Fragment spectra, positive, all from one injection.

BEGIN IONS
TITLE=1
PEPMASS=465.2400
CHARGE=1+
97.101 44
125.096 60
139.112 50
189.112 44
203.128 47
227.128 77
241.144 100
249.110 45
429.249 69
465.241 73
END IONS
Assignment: By mass alone: 139.112 C9H15O+, 125.096 C8H13O+, 97.101 C7H13+. Retention time: 191 s.

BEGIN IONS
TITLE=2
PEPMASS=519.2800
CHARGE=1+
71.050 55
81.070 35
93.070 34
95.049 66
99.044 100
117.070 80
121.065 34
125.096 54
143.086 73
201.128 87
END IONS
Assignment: Candidate ion formulas, none certain: C25H43O11+ (score 0.84, explains 100%). Under C25H43O11+: assigned ions: 201.128 C14H17O+, 143.086 C11H11+, 125.096 C8H13O+, 121.065 C8H9O+, 117.070 C9H9+, 99.044 C5H7O2+, 95.049 C6H7O+, 93.070 C7H9+, 81.070 C6H9+, 71.050 C4H7O+. Retention time: 188 s.

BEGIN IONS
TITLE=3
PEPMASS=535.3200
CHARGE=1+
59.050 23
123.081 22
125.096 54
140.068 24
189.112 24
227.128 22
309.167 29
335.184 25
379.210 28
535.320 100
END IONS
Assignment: Best ion formula, uncertain: C29H47N2O5S+. This ion alone may not settle the call. Retention time: 187 s.
Peak assignments: 59.050 = C3H7O+; 123.081 = C8H11O+; 125.096 = C8H13O+; 189.112 = C9H17O4+; 227.128 = C12H19O4+; 535.320 = C29H47N2O5S+ (precursor)

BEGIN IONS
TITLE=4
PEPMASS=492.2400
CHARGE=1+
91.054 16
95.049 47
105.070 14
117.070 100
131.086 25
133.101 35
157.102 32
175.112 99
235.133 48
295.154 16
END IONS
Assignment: By mass alone: 157.102 C12H13+, 133.101 C10H13+, 131.086 C10H11+, 117.070 C9H9+, 105.070 C8H9+, 95.049 C6H7O+, 91.054 C7H7+. Retention time: 182 s.

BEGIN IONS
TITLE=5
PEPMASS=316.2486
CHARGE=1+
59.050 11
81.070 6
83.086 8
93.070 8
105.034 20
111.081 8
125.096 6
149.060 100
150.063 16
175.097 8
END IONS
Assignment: Ion formula C17H34NO4+; adduct and structure open. A better scan would help confirm this. Retention time: 188 s.
Peak assignments: 59.050 = C3H7O+; 81.070 = C6H9+; 83.086 = C6H11+; 93.070 = C7H9+; 105.034 = C7H5O+; 111.081 = C7H11O+; 125.096 = C8H13O+; 149.060 = C9H9O2+; 175.097 = C8H15O4+

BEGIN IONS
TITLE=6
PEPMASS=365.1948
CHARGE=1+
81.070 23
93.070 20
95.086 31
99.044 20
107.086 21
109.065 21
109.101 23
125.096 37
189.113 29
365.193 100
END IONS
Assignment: Likely formula C18H30O6 ([M+Na]+, ion C18H30NaO6+). A better scan would help confirm this. Retention time: 187 s.
Peak assignments: 81.070 = C6H9+; 93.070 = C7H9+; 95.086 = C7H11+; 99.044 = C5H7O2+; 107.086 = C8H11+; 109.065 = C7H9O+; 109.101 = C8H13+; 125.096 = C8H13O+; 189.113 = C9H17O4+; 365.193 = C18H30NaO6+ (precursor)

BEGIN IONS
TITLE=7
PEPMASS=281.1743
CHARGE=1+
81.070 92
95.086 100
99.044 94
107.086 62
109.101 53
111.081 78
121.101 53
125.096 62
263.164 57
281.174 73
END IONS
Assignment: Ion formula C16H25O4+; adduct and structure open. A better scan would help confirm this. Retention time: 189 s.
Peak assignments: 81.070 = C6H9+; 95.086 = C7H11+; 99.044 = C5H7O2+; 107.086 = C8H11+; 109.101 = C8H13+; 111.081 = C7H11O+; 121.101 = C9H13+; 125.096 = C8H13O+; 263.164 = C16H23O3+ (H2O lost); 281.174 = C16H25O4+ (precursor)

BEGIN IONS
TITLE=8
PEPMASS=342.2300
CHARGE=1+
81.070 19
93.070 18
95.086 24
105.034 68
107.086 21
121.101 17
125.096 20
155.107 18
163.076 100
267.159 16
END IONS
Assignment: By mass alone: 125.096 C8H13O+, 121.101 C9H13+, 107.086 C8H11+, 95.086 C7H11+, 93.070 C7H9+, 81.070 C6H9+. Retention time: 185 s.

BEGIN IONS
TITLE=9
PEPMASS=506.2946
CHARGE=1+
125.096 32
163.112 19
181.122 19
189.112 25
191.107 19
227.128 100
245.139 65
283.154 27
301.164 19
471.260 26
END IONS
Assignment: Best ion formula, uncertain: C24H44NO10+. Retention time: 183 s.
Peak assignments: 125.096 = C8H13O+; 163.112 = C11H15O+; 181.122 = C11H17O2+; 189.112 = C9H17O4+; 191.107 = C12H15O2+; 227.128 = C12H19O4+; 245.139 = C12H21O5+; 283.154 = C15H23O5+; 301.164 = C15H25O6+; 471.260 = C24H39O9+ (H2O + NH3 lost)

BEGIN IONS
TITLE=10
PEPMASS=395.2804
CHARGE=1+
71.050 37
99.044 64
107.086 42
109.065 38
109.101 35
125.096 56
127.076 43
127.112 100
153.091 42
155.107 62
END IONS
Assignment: Likely formula C23H38O5 ([M+H]+, ion C23H39O5+). Retention time: 179 s.
Peak assignments: 71.050 = C4H7O+; 99.044 = C5H7O2+; 107.086 = C8H11+; 109.065 = C7H9O+; 109.101 = C8H13+; 125.096 = C8H13O+; 127.076 = C7H11O2+; 127.112 = C8H15O+; 153.091 = C9H13O2+; 155.107 = C9H15O2+

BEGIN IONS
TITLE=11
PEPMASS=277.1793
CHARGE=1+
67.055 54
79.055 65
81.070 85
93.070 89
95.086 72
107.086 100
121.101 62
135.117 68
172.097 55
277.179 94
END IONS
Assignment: Best ion formula, uncertain: C15H26NaO3+. Retention time: 190 s.
Peak assignments: 67.055 = C5H7+; 79.055 = C6H7+; 81.070 = C6H9+; 93.070 = C7H9+; 95.086 = C7H11+; 107.086 = C8H11+; 121.101 = C9H13+; 135.117 = C10H15+; 277.179 = C15H26NaO3+ (precursor)

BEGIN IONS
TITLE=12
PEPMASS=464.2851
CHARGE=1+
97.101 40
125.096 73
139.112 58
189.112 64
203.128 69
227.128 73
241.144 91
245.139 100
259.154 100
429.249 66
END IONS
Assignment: Best ion formula, uncertain: C22H42NO9+. Retention time: 189 s.
Peak assignments: 97.101 = C7H13+; 125.096 = C8H13O+; 139.112 = C9H15O+; 189.112 = C9H17O4+; 203.128 = C10H19O4+; 227.128 = C12H19O4+; 241.144 = C13H21O4+; 245.139 = C12H21O5+; 259.154 = C13H23O5+; 429.249 = C22H37O8+ (H2O + NH3 lost)

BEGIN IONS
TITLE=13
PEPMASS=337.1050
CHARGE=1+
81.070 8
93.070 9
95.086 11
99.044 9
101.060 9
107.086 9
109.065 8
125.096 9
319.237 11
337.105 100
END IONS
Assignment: Best ion formula, uncertain: C15H22KO6+. Retention time: 187 s.
Peak assignments: 81.070 = C6H9+; 93.070 = C7H9+; 95.086 = C7H11+; 99.044 = C5H7O2+; 101.060 = C5H9O2+; 107.086 = C8H11+; 109.065 = C7H9O+; 125.096 = C8H13O+; 337.105 = C15H22KO6+ (precursor)

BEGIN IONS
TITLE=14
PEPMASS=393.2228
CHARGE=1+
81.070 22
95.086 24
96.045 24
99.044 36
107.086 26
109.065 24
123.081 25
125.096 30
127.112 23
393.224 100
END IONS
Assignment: Best ion formula, uncertain: C20H34NaO6+. A better scan would help confirm this. Retention time: 190 s.
Peak assignments: 81.070 = C6H9+; 95.086 = C7H11+; 99.044 = C5H7O2+; 107.086 = C8H11+; 109.065 = C7H9O+; 123.081 = C8H11O+; 125.096 = C8H13O+; 127.112 = C8H15O+; 393.224 = C20H34NaO6+ (precursor)

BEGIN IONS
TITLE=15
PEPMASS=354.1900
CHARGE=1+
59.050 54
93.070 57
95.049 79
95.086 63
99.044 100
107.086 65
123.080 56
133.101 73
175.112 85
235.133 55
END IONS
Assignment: Best ion formula, uncertain: C16H29NNaO6+. This ion alone may not settle the call. Retention time: 184 s.
Peak assignments: 59.050 = C3H7O+; 93.070 = C7H9+; 95.049 = C6H7O+; 95.086 = C7H11+; 99.044 = C5H7O2+; 107.086 = C8H11+; 123.080 = C8H11O+; 133.101 = C10H13+; 175.112 = C12H15O+; 235.133 = C14H19O3+

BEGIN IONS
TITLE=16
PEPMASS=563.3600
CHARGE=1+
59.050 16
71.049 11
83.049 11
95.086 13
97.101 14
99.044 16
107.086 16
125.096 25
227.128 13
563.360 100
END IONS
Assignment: By mass alone: 125.096 C8H13O+, 107.086 C8H11+, 99.044 C5H7O2+, 97.101 C7H13+, 95.086 C7H11+, 83.049 C5H7O+, 71.049 C4H7O+, 59.050 C3H7O+. Candidate ion formulas, none certain: C32H51O8+ (score 0.30, explains 100%). Retention time: 185 s.

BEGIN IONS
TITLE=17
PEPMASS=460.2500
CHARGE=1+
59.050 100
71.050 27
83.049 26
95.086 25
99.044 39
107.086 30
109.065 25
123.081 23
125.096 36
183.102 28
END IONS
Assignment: By mass alone: 125.096 C8H13O+, 123.081 C8H11O+, 109.065 C7H9O+, 107.086 C8H11+, 99.044 C5H7O2+, 95.086 C7H11+, 83.049 C5H7O+, 71.050 C4H7O+, 59.050 C3H7O+. Candidate ion formulas, none certain: C29H34NO4+ (score 0.18, explains 100%). Retention time: 182 s.

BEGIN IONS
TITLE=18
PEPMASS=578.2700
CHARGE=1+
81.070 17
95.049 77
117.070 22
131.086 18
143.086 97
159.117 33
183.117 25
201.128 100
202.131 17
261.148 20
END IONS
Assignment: By mass alone: 159.117 C12H15+, 143.086 C11H11+, 131.086 C10H11+, 117.070 C9H9+, 95.049 C6H7O+, 81.070 C6H9+. Retention time: 190 s.

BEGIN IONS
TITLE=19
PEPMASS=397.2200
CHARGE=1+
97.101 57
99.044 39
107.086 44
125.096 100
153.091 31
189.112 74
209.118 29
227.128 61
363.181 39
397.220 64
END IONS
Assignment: Best ion formula, uncertain: C19H34NaO7+. This spectrum alone may not be enough to confirm it. Retention time: 180 s.
Peak assignments: 97.101 = C7H13+; 99.044 = C5H7O2+; 107.086 = C8H11+; 125.096 = C8H13O+; 153.091 = C9H13O2+; 189.112 = C9H17O4+; 209.118 = C12H17O3+; 227.128 = C12H19O4+; 397.220 = C19H34NaO7+ (precursor)

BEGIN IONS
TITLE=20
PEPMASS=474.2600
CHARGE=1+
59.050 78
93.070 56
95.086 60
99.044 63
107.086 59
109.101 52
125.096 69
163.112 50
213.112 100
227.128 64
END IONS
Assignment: By mass alone: 163.112 C11H15O+, 125.096 C8H13O+, 109.101 C8H13+, 107.086 C8H11+, 99.044 C5H7O2+, 95.086 C7H11+, 93.070 C7H9+, 59.050 C3H7O+. Candidate ion formulas, none certain: C25H36N3O6+ (score 0.28, explains 96%); C23H41NO7P+ (score 0.19, explains 96%). Retention time: 191 s.

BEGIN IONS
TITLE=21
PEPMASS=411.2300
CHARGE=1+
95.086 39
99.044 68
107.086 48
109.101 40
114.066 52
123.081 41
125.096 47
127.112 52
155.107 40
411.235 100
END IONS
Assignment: By mass alone: 155.107 C9H15O2+, 127.112 C8H15O+, 125.096 C8H13O+, 123.081 C8H11O+, 109.101 C8H13+, 107.086 C8H11+, 99.044 C5H7O2+, 95.086 C7H11+. Retention time: 190 s.

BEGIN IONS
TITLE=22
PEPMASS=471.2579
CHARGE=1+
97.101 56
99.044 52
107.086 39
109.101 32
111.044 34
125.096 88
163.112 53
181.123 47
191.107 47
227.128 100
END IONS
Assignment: Best ion formula, uncertain: C24H39O9+. Retention time: 186 s.
Peak assignments: 97.101 = C7H13+; 99.044 = C5H7O2+; 107.086 = C8H11+; 109.101 = C8H13+; 111.044 = C6H7O2+; 125.096 = C8H13O+; 163.112 = C11H15O+; 181.123 = C11H17O2+; 191.107 = C12H15O2+; 227.128 = C12H19O4+

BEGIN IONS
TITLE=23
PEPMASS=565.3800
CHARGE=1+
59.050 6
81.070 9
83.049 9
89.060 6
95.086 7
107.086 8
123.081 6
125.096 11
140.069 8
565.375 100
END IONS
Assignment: By mass alone: 125.096 C8H13O+, 123.081 C8H11O+, 107.086 C8H11+, 95.086 C7H11+, 89.060 C4H9O2+, 83.049 C5H7O+, 81.070 C6H9+, 59.050 C3H7O+. Retention time: 180 s.

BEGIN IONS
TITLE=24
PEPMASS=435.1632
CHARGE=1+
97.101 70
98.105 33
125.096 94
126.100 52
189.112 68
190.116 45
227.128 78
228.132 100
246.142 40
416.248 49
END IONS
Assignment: Best ion formula, uncertain: C20H28NaO9+. This ion alone may not settle the call. Retention time: 182 s.
Peak assignments: 97.101 = C7H13+; 125.096 = C8H13O+; 189.112 = C9H17O4+; 227.128 = C12H19O4+

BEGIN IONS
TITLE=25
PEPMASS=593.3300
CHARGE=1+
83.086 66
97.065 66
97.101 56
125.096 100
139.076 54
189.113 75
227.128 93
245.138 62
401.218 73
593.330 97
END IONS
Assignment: By mass alone: 125.096 C8H13O+, 97.101 C7H13+, 97.065 C6H9O+, 83.086 C6H11+. Candidate ion formulas, none certain: C30H50NaO10+ (score 0.14, explains 91%). Retention time: 186 s.

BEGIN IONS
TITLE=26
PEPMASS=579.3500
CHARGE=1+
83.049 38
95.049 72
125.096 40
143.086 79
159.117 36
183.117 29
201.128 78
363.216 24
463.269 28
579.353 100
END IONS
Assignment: By mass alone: 159.117 C12H15+, 143.086 C11H11+, 125.096 C8H13O+, 95.049 C6H7O+, 83.049 C5H7O+. Candidate ion formulas, none certain: C32H51O9+ (score 0.18, explains 100%). Retention time: 188 s.

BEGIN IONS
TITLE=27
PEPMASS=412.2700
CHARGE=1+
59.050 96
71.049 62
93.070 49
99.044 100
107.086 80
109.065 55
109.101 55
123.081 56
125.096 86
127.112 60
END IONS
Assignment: Best ion formula, uncertain: C22H38NO6+. This ion alone may not settle the call. Retention time: 185 s.
Peak assignments: 59.050 = C3H7O+; 71.049 = C4H7O+; 93.070 = C7H9+; 99.044 = C5H7O2+; 107.086 = C8H11+; 109.065 = C7H9O+; 109.101 = C8H13+; 123.081 = C8H11O+; 125.096 = C8H13O+; 127.112 = C8H15O+

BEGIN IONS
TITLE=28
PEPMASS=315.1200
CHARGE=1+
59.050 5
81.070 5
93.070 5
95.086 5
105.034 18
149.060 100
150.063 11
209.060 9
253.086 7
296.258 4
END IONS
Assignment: By mass alone: 95.086 C7H11+, 93.070 C7H9+, 81.070 C6H9+. Retention time: 186 s.

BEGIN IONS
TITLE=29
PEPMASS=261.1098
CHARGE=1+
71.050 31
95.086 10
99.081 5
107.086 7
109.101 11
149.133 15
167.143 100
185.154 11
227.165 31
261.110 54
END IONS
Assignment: Ion formula C13H18NaO4+; adduct and structure open. This ion alone may not settle the call. Much of the strong signal is not assigned to this ion. Retention time: 182 s.

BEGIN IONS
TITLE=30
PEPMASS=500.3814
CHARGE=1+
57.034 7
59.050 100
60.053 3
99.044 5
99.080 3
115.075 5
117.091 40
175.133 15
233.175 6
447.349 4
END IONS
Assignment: Likely PPG (8), CC(O)COC(C)COC(C)COC(C)COC(C)COC(C)COC(C)COC(C)CO (C24H50O9, [M+NH4]+). Likely class: Organooxygen compounds. Retention time: 187 s.
Possible structures for C24H50O9 [M+NH4]+ (probability): PPG (8), CC(O)COC(C)COC(C)COC(C)COC(C)COC(C)COC(C)COC(C)CO: 0.70; CC(O)COC(C)COC(C)COC(C)COCC(C)OCC(C)OCC(C)OCC(C)O: 0.06; not listed: 0.24
Peak assignments: 57.034 = C3H5O+; 59.050 = C3H7O+; 99.044 = C5H7O2+; 115.075 = C6H11O2+; 117.091 = C6H13O2+; 175.133 = C9H19O3+; 233.175 = C12H25O4+

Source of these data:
Organism or sample type: Homo sapiens
Acquired on: Q Exactive
Method: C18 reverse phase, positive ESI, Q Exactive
Extract: ethanol-water (9:1)
Material: oral cavity swab
Time: day 14
Repository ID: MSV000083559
